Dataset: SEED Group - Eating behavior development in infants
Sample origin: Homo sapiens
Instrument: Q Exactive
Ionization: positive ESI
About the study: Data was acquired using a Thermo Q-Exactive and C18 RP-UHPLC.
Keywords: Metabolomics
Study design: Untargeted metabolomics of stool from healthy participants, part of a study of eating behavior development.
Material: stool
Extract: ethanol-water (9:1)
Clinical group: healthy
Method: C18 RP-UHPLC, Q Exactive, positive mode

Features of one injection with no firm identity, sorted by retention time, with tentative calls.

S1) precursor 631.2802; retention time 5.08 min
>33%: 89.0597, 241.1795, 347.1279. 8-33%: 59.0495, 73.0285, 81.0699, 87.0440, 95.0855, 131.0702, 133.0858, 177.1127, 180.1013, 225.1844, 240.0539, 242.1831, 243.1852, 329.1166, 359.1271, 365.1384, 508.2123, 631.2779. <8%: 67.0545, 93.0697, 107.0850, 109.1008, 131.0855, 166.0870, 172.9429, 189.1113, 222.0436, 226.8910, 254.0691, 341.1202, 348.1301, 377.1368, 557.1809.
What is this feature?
Low-mass fragments fit 131.0702 C6H11O3+, 95.0855 C7H11+, 93.0697 C7H9+, 89.0597 C4H9O2+, 87.0440 C4H7O2+, 81.0699 C6H9+, 73.0285 C3H5O2+, 59.0495 C3H7O+. Possible markers: 89.0597 (polyethylene glycol unit).

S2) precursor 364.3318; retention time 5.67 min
>33%: 364.3322 [C22H42N3O+ precursor]. 8-33%: 251.2478 [C16H31N2+]. <8%: 72.0446 [C3H6NO+], 72.0810 [C4H10N+], 114.0913 [C6H12NO+], 171.1377, 199.1693, 237.2325 [C15H29N2+], 252.2513, 305.1717.
What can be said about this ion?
Ion formula probably C22H42N3O+.

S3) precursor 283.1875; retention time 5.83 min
>33%: 283.1875 [C14H28NaO4+ precursor]. 8-33%: 89.0597, 195.1379 [C12H19O2+ (C2H9NaO2 lost)]. <8%: 55.0547 [C4H7+], 57.0703 [C4H9+], 67.0546 [C5H7+], 69.0702 [C5H9+], 71.0858 [C5H11+], 79.0544 [C6H7+], 81.0699 [C6H9+], 83.0856 [C6H11+], 93.0699 [C7H9+], 95.0855 [C7H11+], 97.1013 [C7H13+], 98.9755, 107.0855 [C8H11+], 109.1011 [C8H13+], 111.0802 [C7H11O+], 116.9857, 121.1011 [C9H13+], 123.1167 [C9H15+], 125.0960 [C8H13O+], 133.0859, 134.9966, 135.0805 [C9H11O+], 135.1167 [C10H15+], 137.0961 [C9H13O+], 139.0751 [C8H11O2+], 139.1119 [C9H15O+], 149.1324 [C11H17+], 151.1481 [C11H19+], 163.1478 [C12H19+], 167.1428 [C11H19O+], 177.1125, 187.1479 [C14H19+ (H9NaO4 lost)], 193.1582 [C13H21O+ (CH7NaO3 lost)].
Annotation?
Ion C14H28NaO4+, likely [M+Na]+ of C14H28O4; structure open.

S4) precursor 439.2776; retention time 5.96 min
>33%: 439.2776 [C21H40N2NaO6+ precursor]. 8-33%: 95.0855 [C7H11+], 107.0855 [C8H11+], 121.1011 [C9H13+], 128.0317 [C3H7NNaO3+], 177.1637 [C13H21+], 319.1876 [C17H28NaO4+], 352.2459 [C18H35NNaO4+ (C3H5NO2 lost)], 379.2087 [C19H32NaO6+ (C2H8N2 lost)], 421.2672 [C21H38N2NaO5+ (H2O lost)]. <8%: 57.0703 [C4H9+], 67.0545 [C5H7+], 69.0701 [C5H9+], 79.0544 [C6H7+], 81.0700 [C6H9+], 83.0855 [C6H11+], 89.0597, 93.0699 [C7H9+], 97.1013 [C7H13+], 109.1010 [C8H13+], 110.0212 [C3H5NNaO2+], 135.1168 [C10H15+], 140.0318 [C4H7NNaO3+], 149.1325 [C11H17+], 199.1694 [C12H23O2+], 227.0634 [C7H12N2NaO5+], 237.1844 [C15H25O2+], 238.1910, 259.1664 [C15H24NaO2+], 320.1912, 334.2356 [C18H33NNaO3+], 353.2499, 377.2746, 378.2346, 380.2122.
Annotation?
Ion formula probably C21H40N2NaO6+. This scan alone may not settle the call.

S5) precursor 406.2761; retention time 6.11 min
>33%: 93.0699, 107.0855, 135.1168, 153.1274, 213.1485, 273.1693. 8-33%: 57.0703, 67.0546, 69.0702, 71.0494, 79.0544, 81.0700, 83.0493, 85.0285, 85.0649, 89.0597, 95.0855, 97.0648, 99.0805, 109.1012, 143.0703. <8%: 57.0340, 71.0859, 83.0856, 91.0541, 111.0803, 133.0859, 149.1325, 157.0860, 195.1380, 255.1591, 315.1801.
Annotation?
Low-mass fragments fit 157.0860 C8H13O3+, 153.1274 C10H17O+, 149.1325 C11H17+, 143.0703 C7H11O3+, 135.1168 C10H15+, 111.0803 C7H11O+, 109.1012 C8H13+, 107.0855 C8H11+, 99.0805 C6H11O+, 97.0648 C6H9O+, 95.0855 C7H11+, 93.0699 C7H9+, 89.0597 C4H9O2+, 85.0649 C5H9O+, 85.0285 C4H5O2+, 83.0856 C6H11+, 83.0493 C5H7O+, 81.0700 C6H9+, 79.0544 C6H7+, 71.0494 C4H7O+, 69.0702 C5H9+, 67.0546 C5H7+, 57.0703 C4H9+, 57.0340 C3H5O+.

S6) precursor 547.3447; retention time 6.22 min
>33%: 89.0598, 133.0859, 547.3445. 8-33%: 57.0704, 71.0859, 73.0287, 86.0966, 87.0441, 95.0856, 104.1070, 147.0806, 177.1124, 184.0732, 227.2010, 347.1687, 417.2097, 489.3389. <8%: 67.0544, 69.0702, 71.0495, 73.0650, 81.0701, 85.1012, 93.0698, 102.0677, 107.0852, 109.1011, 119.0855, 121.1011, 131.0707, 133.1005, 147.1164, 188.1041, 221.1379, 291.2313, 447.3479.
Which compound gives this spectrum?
Low-mass fragments fit 147.1164 C11H15+, 131.0707 C6H11O3+, 121.1011 C9H13+, 119.0855 C9H11+, 109.1011 C8H13+, 107.0852 C8H11+, 104.1070 C5H14NO+, 95.0856 C7H11+, 93.0698 C7H9+, 89.0598 C4H9O2+, 87.0441 C4H7O2+, 86.0966 C5H12N+, 85.1012 C6H13+, 81.0701 C6H9+, 73.0650 C4H9O+, 73.0287 C3H5O2+, 71.0859 C5H11+, 71.0495 C4H7O+, 69.0702 C5H9+, 67.0544 C5H7+, 57.0704 C4H9+. Possible markers: 104.1070 (choline), 89.0598 (polyethylene glycol unit).

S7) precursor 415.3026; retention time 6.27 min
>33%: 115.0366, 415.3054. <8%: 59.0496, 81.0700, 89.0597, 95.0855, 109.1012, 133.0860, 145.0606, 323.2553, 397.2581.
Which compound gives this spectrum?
Low-mass fragments fit 145.0606 C5H9N2O3+, 95.0855 C7H11+, 89.0597 C4H9O2+, 81.0700 C6H9+, 59.0496 C3H7O+. Possible markers: 89.0597 (polyethylene glycol unit). Ranked ion formulas (unconfirmed): C19H39N6O4+, score 0.19.

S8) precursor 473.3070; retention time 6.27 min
>33%: 473.3100 [C23H46NaO8+ precursor]. 8-33%: 199.1692 [C12H23O2+]. <8%: 57.0704 [C4H9+], 67.0546 [C5H7+], 69.0702 [C5H9+], 71.0858 [C5H11+], 73.0286 [C3H5O2+], 79.0543 [C6H7+], 81.0700 [C6H9+], 85.1013 [C6H13+], 87.0442 [C4H7O2+], 89.0598 [C4H9O2+], 91.0542 [C7H7+], 93.0699 [C7H9+], 95.0856 [C7H11+], 98.9756, 105.0699 [C8H9+], 107.0855 [C8H11+], 109.1012 [C8H13+], 116.9858, 119.0855 [C9H11+], 121.0645 [C8H9O+], 121.1012 [C9H13+], 131.0851 [C10H11+], 133.0861, 133.1011, 135.1168 [C10H15+], 147.1169 [C11H15+], 161.1332 [C12H17+], 165.0912 [C10H13O2+], 177.1120 [C8H17O4+], 200.1731, 227.2010 [C14H27O2+], 277.2161, 337.2382 [C20H33O4+], 447.3488.
What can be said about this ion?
Ion formula probably C23H46NaO8+. Another ion of the same compound would help confirm this.

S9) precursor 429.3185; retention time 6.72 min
>33%: 115.0366 [C3H8NaO3+], 429.3193 [C22H46NaO6+ precursor]. <8%: 57.0704 [C4H9+], 71.0858 [C5H11+], 81.0701 [C6H9+], 85.1013 [C6H13+], 87.0441 [C4H7O2+], 89.0597, 91.0541 [C7H7+], 93.0698 [C7H9+], 95.0855 [C7H11+], 103.0389 [C4H7O3+], 107.0855 [C8H11+], 109.1012 [C8H13+], 119.0856 [C9H11+], 133.1012, 165.0911 [C10H13O2+], 189.1633 [C14H21+], 323.2578 [C20H35O3+], 337.2713 [C19H38NaO3+ (C3H8O3 lost)].
Identity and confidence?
Ion formula probably C22H46NaO6+.

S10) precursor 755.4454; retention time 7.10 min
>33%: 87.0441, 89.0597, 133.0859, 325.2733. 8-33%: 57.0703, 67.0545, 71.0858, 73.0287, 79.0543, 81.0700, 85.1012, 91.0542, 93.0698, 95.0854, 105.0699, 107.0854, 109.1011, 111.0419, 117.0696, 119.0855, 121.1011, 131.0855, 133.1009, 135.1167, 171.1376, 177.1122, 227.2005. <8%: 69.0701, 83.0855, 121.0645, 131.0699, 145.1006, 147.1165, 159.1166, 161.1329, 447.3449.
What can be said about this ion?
Low-mass fragments fit 171.1376 C10H19O2+, 161.1329 C12H17+, 159.1166 C12H15+, 147.1165 C11H15+, 145.1006 C11H13+, 135.1167 C10H15+, 131.0855 C10H11+, 131.0699 C6H11O3+, 121.1011 C9H13+, 121.0645 C8H9O+, 119.0855 C9H11+, 117.0696 C9H9+, 109.1011 C8H13+, 107.0854 C8H11+, 105.0699 C8H9+, 95.0854 C7H11+, 93.0698 C7H9+, 91.0542 C7H7+, 89.0597 C4H9O2+, 87.0441 C4H7O2+, 85.1012 C6H13+, 83.0855 C6H11+, 81.0700 C6H9+, 79.0543 C6H7+, 73.0287 C3H5O2+, 71.0858 C5H11+, 69.0701 C5H9+, 67.0545 C5H7+, 57.0703 C4H9+. Possible markers: 89.0597 (polyethylene glycol unit).

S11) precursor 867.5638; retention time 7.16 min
>33%: 867.5652 [C42H84NaO16+ precursor]. 8-33%: 89.0598 [C4H9O2+], 256.2360. <8%: 57.0704 [C4H9+], 79.0546 [C6H7+], 87.0442 [C4H7O2+], 107.0859 [C8H11+], 111.1439, 131.0697 [C6H11O3+], 133.0861, 200.9568, 210.2505, 255.2324 [C16H31O2+], 257.2370, 327.8961, 340.9911, 353.0514, 373.7697, 639.3601, 689.9882, 795.7463.
What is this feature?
[M+Na]+ of C42H84O16; a weak lead is CCCCCCCCCCCCCC(=O)OCCOCCOCCOCCOCCOCCOCCOCCOCCOCCOCCOCCOCCOCCO or something close to it. Another ion of the same compound would help confirm this.

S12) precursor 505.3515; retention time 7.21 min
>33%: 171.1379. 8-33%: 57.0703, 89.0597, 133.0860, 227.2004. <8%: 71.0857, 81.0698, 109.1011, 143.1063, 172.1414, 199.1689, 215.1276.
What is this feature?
Ranked ion formulas (unconfirmed): C30H49O6+, score 0.87. The first would be C30H48O6 as [M+H]+. Under C30H49O6+: main product ions: 227.2004 C14H27O2+, 215.1276 C11H19O4+, 199.1689 C12H23O2+, 171.1379 C10H19O2+, 143.1063 C8H15O2+, 109.1011 C8H13+, 81.0698 C6H9+, 71.0857 C5H11+, 57.0703 C4H9+.

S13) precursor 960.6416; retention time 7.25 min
>33%: 215.1279 [C11H19O4+], 227.2005 [C14H27O2+]. 8-33%: 87.0441 [C4H7O2+], 89.0597 [C4H9O2+], 133.0857. <8%: 67.0545 [C5H7+], 79.0545 [C6H7+], 81.0701 [C6H9+], 91.0541 [C7H7+], 93.0697 [C7H9+], 95.0856 [C7H11+], 105.0701 [C8H9+], 131.0855 [C10H11+], 228.2038, 259.1535 [C13H23O5+].
Best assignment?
Ion formula probably C47H94NO18+.
Ranked candidates for C47H90O18 [M+NH4]+: CCCCCCCCCCCC(=O)OCCOCCOCCOCCOCCOCCOCCOCCOCCOCCOCCOCCOCCOC(=O)CCCCCCCC(=O)O (in silico): 14%; something else: 86%

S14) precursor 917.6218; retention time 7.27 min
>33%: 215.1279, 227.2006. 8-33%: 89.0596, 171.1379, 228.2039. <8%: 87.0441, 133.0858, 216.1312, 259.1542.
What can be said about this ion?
Ion formula probably C45H90NO17+. What was isolated is the M+1 isotope of that ion.

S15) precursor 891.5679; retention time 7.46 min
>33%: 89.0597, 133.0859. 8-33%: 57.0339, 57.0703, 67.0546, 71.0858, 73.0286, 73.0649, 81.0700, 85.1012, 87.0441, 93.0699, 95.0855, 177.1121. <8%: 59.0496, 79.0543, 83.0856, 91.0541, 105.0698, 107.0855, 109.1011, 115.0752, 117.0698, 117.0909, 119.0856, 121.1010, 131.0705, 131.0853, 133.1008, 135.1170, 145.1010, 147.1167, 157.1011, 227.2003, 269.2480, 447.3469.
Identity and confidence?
Low-mass fragments fit 147.1167 C11H15+, 145.1010 C11H13+, 135.1170 C10H15+, 131.0853 C10H11+, 131.0705 C6H11O3+, 121.1010 C9H13+, 119.0856 C9H11+, 117.0909 C6H13O2+, 117.0698 C9H9+, 109.1011 C8H13+, 107.0855 C8H11+, 105.0698 C8H9+, 95.0855 C7H11+, 93.0699 C7H9+, 91.0541 C7H7+, 89.0597 C4H9O2+, 87.0441 C4H7O2+, 85.1012 C6H13+, 81.0700 C6H9+, 79.0543 C6H7+, 73.0649 C4H9O+, 73.0286 C3H5O2+, 71.0858 C5H11+, 67.0546 C5H7+, 59.0496 C3H7O+, 57.0703 C4H9+, 57.0339 C3H5O+. Possible markers: 89.0597 (polyethylene glycol unit).

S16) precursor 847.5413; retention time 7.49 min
>33%: 89.0597 [C4H9O2+], 133.0858. 8-33%: 57.0703 [C4H9+], 71.0858 [C5H11+], 73.0287 [C3H5O2+], 73.0650 [C4H9O+], 81.0699 [C6H9+], 85.1012 [C6H13+], 87.0441 [C4H7O2+], 93.0699 [C7H9+], 95.0855 [C7H11+], 117.0907 [C6H13O2+], 131.0855 [C10H11+], 177.1123 [C8H17O4+], 227.2005 [C14H27O2+], 269.2474 [C17H33O2+]. <8%: 67.0545 [C5H7+], 69.0702 [C5H9+], 79.0543 [C6H7+], 83.0856 [C6H11+], 91.0542 [C7H7+], 105.0701 [C8H9+], 107.0855 [C8H11+], 109.1010 [C8H13+], 117.0696 [C9H9+], 119.0855 [C9H11+], 121.1011 [C9H13+], 129.0697 [C10H9+], 131.0702 [C6H11O3+], 135.1171 [C10H15+], 145.1011 [C11H13+], 157.1010 [C12H13+], 255.2325 [C16H31O2+], 270.2501, 447.3477 [C28H47O4+], 847.5380 [C42H80NaO15+ precursor].
Best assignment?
Ion formula probably C42H80NaO15+. Another ion of the same compound would help confirm this.
